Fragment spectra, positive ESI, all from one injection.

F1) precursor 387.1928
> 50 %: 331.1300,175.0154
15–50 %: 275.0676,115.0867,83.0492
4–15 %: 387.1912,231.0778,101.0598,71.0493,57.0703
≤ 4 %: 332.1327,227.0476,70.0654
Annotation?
Tentative composition C21H27N2O5+. RT 328 s.
Fragment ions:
- 57.0703 = C4H9+
- 71.0493 = C4H7O+
- 83.0492 = C5H7O+
- 101.0598 = C5H9O2+
- 115.0867 = C5H11N2O+
- 331.1300 = C17H19N2O5+ (C4H8 lost)
- 387.1912 = C21H27N2O5+ (precursor)

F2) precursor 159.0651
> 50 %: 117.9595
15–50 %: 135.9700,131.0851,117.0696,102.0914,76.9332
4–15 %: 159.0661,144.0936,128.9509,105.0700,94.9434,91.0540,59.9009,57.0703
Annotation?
Reads as inorganic or metal-containing ion. A better scan would help confirm this. RT 329 s.

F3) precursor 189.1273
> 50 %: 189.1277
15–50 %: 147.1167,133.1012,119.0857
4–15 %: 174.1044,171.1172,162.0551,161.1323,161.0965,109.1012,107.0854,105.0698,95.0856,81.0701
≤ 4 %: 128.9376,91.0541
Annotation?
The ion is C13H17O+. A better scan would help confirm this. RT 331 s.
Fragment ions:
- 81.0701 = C6H9+
- 91.0541 = C7H7+ (C6H10O lost)
- 95.0856 = C7H11+ (C6H6O lost)
- 105.0698 = C8H9+ (C5H8O lost)
- 107.0854 = C8H11+ (C5H6O lost)
- 109.1012 = C8H13+ (C5H4O lost)
- 119.0857 = C9H11+ (C4H6O lost)
- 133.1012 = C10H13+ (C3H4O lost)
- 147.1167 = C11H15+ (C2H2O lost)
- 161.0965 = C11H13O+ (C2H4 lost)
- 161.1323 = C12H17+ (CO lost)
- 171.1172 = C13H15+ (H2O lost)
- 174.1044 = C12H14O+•
- 189.1277 = C13H17O+ (precursor)

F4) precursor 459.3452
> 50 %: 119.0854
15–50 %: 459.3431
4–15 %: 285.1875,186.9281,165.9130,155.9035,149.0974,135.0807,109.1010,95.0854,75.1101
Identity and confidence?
Tentative composition C29H47O4+. A better scan would help confirm this. RT 332 s.
Fragment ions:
- 95.0854 = C7H11+
- 109.1010 = C8H13+
- 119.0854 = C9H11+
- 135.0807 = C9H11O+
- 459.3431 = C29H47O4+ (precursor)

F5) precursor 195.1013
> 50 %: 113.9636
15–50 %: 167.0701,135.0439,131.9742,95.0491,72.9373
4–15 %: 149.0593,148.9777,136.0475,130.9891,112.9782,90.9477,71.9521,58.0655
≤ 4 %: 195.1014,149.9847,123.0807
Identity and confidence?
Likely formula C11H14O3 ([M+H]+, ion C11H15O3+). Much of the strong signal is not assigned to this ion. RT 335 s.

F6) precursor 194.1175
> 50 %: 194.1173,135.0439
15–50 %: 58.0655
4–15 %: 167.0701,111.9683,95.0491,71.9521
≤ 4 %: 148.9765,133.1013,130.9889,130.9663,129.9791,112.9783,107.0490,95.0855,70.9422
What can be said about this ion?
Likely formula C11H16NO2 ([M]+, ion C11H16NO2+). RT 336 s.
Fragment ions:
- 58.0655 = C3H8N+
- 95.0491 = C6H7O+ (C5H9NO lost)
- 135.0439 = C8H7O2+ (C3H9N lost)
- 194.1173 = C11H16NO2+ (precursor)
Ranked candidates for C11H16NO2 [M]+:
- (4-carboxyphenyl)methyl-trimethylazanium, C[N+](C)(C)Cc1ccc(C(=O)O)cc1 (0.48)
- (3-carboxyphenyl)methyl-trimethylazanium, C[N+](C)(C)Cc1cccc(C(=O)O)c1 (0.03)
- other (0.49)

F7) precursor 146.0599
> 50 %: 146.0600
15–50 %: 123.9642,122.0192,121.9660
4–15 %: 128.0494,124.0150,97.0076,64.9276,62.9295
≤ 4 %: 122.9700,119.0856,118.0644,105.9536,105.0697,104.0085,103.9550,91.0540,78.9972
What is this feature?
The ion is C9H8NO+. RT 337 s.

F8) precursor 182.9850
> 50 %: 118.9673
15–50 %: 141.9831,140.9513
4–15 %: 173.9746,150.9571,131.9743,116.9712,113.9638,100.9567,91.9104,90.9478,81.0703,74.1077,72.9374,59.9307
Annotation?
Reads as inorganic or metal-containing ion. RT 337 s.

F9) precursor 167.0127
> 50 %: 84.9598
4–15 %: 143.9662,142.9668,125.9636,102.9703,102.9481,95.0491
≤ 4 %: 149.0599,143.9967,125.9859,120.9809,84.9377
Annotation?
Reads as inorganic or metal-containing ion. RT 338 s.

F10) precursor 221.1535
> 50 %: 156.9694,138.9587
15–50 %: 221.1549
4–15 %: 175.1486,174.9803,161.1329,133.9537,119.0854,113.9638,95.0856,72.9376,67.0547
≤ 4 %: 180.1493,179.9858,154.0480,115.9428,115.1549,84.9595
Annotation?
Tentative composition C14H21O2+. Much of the strong signal is not assigned to this ion. RT 339 s.

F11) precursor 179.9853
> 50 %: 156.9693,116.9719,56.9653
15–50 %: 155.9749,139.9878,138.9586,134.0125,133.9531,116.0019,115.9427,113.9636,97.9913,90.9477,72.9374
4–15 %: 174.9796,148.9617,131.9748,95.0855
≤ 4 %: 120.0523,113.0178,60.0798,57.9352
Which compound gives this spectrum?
Reads as inorganic or metal-containing ion. RT 339 s.

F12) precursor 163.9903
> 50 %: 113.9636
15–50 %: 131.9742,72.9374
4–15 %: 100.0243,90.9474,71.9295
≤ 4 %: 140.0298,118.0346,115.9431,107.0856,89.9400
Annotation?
Reads as inorganic or metal-containing ion. RT 341 s.

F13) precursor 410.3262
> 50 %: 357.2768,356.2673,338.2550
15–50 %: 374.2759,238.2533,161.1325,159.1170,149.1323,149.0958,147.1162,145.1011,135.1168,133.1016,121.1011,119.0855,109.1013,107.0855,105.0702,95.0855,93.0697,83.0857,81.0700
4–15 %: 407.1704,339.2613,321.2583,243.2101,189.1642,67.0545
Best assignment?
The ion is C24H44NO4+. RT 346 s.
Fragment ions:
- 67.0545 = C5H7+
- 81.0700 = C6H9+
- 83.0857 = C6H11+
- 93.0697 = C7H9+
- 95.0855 = C7H11+
- 105.0702 = C8H9+
- 107.0855 = C8H11+
- 109.1013 = C8H13+
- 119.0855 = C9H11+
- 121.1011 = C9H13+
- 133.1016 = C10H13+
- 135.1168 = C10H15+
- 145.1011 = C11H13+
- 147.1162 = C11H15+
- 149.0958 = C10H13O+
- 149.1323 = C11H17+
- 159.1170 = C12H15+
- 161.1325 = C12H17+
- 189.1642 = C14H21+
- 238.2533 = C16H32N+
- 321.2583 = C24H33+ (H11NO4 lost)

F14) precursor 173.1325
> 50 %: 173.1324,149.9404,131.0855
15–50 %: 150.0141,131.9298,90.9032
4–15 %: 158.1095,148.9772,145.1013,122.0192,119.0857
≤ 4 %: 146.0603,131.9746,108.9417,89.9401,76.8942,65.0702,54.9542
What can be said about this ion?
Tentative composition C13H17+. RT 350 s.

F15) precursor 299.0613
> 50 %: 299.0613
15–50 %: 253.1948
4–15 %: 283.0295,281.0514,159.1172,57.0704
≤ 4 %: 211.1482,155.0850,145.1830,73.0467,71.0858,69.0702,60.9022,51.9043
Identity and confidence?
Reads as metal adduct ion. A better scan would help confirm this. RT 353 s.

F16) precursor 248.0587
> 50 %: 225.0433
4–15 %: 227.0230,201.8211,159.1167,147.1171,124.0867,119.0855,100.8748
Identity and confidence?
Reads as siloxane background ion. RT 354 s.

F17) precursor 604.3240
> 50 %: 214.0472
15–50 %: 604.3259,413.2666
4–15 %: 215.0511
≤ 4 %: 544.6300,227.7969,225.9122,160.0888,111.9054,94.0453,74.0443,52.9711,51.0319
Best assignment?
Tentative composition C34H47NNaO7+. RT 354 s.
Fragment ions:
- 214.0472 = C10H9NNaO3+
- 413.2666 = C24H38NaO4+
- 604.3259 = C34H47NNaO7+ (precursor)
Ranked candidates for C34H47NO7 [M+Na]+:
- CC(CCC(=O)O)C1CCC2C3C(O)CC4CC(OC(=O)CC5C(=O)Nc6ccccc65)CCC4(C)C3CC(O)C12C (in silico) (0.23)
- other (0.77)

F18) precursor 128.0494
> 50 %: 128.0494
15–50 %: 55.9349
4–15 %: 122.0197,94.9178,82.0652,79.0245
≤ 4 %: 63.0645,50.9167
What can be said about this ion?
The ion is C9H6N+. Another ion of the same compound would help confirm this. RT 356 s.

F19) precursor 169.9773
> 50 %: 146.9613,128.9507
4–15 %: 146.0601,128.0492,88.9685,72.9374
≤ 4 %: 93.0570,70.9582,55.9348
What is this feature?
Reads as inorganic or metal-containing ion. RT 357 s.

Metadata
Organism: Mus musculus
MS platform: Q Exactive
Preparation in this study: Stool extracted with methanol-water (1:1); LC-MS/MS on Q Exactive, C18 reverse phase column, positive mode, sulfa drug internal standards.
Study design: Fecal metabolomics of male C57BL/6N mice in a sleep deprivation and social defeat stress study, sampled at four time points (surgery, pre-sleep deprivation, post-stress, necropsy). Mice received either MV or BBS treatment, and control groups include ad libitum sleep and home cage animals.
Time: surgery
Treatment: MV
Latitude and longitude as deposited: 42.06 N, 87.67 W
Extract: methanol-water (1:1)
Method: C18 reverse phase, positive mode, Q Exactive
Strain: C57BL/6N
Material: stool
Sleep: ad libitum
Data set: ONR Primary - Stool
Accession: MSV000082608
